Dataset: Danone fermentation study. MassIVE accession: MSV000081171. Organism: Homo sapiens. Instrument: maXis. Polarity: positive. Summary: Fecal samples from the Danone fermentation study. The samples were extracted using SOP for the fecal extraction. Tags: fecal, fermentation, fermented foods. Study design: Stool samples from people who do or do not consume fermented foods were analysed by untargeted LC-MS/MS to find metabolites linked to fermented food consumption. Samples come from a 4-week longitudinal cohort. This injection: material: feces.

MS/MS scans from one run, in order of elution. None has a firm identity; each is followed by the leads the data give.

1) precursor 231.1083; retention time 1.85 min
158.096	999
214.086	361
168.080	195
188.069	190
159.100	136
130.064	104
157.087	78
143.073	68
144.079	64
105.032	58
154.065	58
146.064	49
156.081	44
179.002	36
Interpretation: Small ions: 158.096 C11H12N+. No formula scored well. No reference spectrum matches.

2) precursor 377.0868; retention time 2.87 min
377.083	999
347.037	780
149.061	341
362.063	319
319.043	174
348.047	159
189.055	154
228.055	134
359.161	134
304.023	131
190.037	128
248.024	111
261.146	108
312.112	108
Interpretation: Best ion formula, uncertain: C18H17O9+.

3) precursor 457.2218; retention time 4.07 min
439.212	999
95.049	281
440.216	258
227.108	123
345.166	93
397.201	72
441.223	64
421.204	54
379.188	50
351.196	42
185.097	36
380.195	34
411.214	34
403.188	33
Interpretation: C26H33O7+; most likely C26H32O7 as [M+H]+. No structure assigned.

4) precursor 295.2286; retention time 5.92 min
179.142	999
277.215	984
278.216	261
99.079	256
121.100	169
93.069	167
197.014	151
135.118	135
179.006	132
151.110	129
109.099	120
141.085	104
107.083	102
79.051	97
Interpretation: Small ions: 93.069 C7H9+. No formula scored well. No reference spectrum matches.

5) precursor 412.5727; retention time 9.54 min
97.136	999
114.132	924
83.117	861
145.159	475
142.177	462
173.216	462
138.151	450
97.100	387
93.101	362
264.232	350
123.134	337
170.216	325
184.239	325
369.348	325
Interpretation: Small ions: 97.100 C7H13+. No formula scored well. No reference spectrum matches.

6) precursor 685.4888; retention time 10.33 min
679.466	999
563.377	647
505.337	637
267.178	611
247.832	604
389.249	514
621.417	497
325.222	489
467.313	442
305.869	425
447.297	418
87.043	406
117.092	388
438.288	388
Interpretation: Small ions: 87.043 C4H7O2+. No formula scored well. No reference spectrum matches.

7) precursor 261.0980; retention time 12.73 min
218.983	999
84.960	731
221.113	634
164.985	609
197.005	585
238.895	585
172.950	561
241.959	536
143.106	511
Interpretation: Best ion formula, uncertain: C12H13N4O3+.
